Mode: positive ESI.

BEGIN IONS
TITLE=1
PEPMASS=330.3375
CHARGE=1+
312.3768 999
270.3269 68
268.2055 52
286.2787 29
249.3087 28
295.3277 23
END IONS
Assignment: Best ion formula, uncertain: C20H44NO2+. Some main peaks are unassigned, so the spectrum may be mixed. Observed at 28.9 min.

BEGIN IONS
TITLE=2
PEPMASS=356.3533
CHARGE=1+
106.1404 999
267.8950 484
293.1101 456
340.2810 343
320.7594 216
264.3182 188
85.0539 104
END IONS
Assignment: The ion is C22H46NO2+. Observed at 29.0 min.

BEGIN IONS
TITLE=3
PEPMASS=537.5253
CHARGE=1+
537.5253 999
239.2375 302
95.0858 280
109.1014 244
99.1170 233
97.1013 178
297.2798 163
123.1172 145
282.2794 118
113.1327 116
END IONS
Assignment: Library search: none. Candidate ion formulas, none certain: C35H69O3+ 0.75. Top candidate: [M+H]+ of C35H68O3. Assuming C35H69O3+: main product ions: 239.2375 C16H31O+, 109.1014 C8H13+, 95.0858 C7H11+. Observed at 29.0 min.

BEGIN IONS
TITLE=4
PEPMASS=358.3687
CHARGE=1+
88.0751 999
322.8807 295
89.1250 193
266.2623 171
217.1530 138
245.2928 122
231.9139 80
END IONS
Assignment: Best ion formula, uncertain: C22H48NO2+. Observed at 29.1 min.
Structure candidates for C22H44O2 [M+NH4]+, most likely first: behenic-acid, CCCCCCCCCCCCCCCCCCCCCC(=O)O 30%; not listed 70%

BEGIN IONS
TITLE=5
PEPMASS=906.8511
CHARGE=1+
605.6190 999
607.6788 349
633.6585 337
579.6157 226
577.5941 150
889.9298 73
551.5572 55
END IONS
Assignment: Best ion formula, uncertain: C57H112NO6+. This scan alone may not settle the call. Observed at 29.1 min.

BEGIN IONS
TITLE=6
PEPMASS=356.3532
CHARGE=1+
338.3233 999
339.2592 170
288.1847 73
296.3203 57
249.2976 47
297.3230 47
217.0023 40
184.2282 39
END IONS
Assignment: The ion is C22H46NO2+. Some main peaks are unassigned, so the spectrum may be mixed. Observed at 29.1 min.

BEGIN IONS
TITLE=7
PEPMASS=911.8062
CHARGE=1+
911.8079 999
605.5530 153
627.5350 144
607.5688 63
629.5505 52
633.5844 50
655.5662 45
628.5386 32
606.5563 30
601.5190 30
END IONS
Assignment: Likely formula C57H108O6 ([M+Na]+, ion C57H108NaO6+). Observed at 29.1 min.

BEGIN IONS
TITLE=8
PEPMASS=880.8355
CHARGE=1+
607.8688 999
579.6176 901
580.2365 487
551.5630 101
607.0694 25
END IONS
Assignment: Best ion formula, uncertain: C55H110NO6+. This scan alone may not settle the call. Some main peaks are unassigned, so the spectrum may be mixed. Observed at 29.2 min.

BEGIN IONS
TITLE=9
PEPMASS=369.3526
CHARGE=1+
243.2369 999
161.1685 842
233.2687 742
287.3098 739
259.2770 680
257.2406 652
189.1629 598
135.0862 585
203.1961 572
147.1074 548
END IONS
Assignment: The ion is C27H45+. This scan alone may not settle the call. Some main peaks are unassigned, so the spectrum may be mixed. Observed at 29.2 min.

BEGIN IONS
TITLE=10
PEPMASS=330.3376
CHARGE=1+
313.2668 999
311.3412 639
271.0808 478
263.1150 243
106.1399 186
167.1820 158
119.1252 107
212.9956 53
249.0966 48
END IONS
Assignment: Best ion formula, uncertain: C20H44NO2+. Some main peaks are unassigned, so the spectrum may be mixed. Observed at 29.2 min.

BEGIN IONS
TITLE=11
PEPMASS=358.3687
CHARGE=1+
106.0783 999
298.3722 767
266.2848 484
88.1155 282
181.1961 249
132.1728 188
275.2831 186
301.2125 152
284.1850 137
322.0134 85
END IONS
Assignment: The ion is C22H48NO2+. Some main peaks are unassigned, so the spectrum may be mixed. Observed at 29.2 min.

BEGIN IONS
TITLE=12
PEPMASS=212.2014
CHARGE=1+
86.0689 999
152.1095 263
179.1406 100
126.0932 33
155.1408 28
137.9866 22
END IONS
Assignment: Best ion formula, uncertain: C13H26NO+. Some main peaks are unassigned, so the spectrum may be mixed. Observed at 29.2 min.

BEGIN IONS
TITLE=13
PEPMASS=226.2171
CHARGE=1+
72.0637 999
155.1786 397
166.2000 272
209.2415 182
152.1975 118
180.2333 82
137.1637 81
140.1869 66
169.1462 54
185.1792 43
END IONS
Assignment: Best ion formula, uncertain: C14H28NO+. This scan alone may not settle the call. Some main peaks are unassigned, so the spectrum may be mixed. Observed at 29.3 min.

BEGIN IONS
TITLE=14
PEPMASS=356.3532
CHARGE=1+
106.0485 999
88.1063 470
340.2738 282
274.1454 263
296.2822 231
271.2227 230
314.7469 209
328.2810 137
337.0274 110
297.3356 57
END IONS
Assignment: Best ion formula, uncertain: C22H46NO2+. Some main peaks are unassigned, so the spectrum may be mixed. Observed at 29.3 min.

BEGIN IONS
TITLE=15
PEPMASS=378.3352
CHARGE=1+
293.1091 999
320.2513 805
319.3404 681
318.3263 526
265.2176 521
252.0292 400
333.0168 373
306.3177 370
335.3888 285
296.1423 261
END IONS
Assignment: The ion is C22H45NNaO2+. This ion alone may not settle the call. Some main peaks are unassigned, so the spectrum may be mixed. Observed at 29.3 min.

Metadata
Organism: Homo sapiens
Mass spectrometer: LTQ Orbitrap Velos
Study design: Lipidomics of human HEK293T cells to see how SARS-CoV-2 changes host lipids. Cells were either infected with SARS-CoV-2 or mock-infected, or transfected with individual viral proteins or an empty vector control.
Run details: strain: HEK293T; time: 48 h; treatment: viral protein S plasmid; material: cells
Title: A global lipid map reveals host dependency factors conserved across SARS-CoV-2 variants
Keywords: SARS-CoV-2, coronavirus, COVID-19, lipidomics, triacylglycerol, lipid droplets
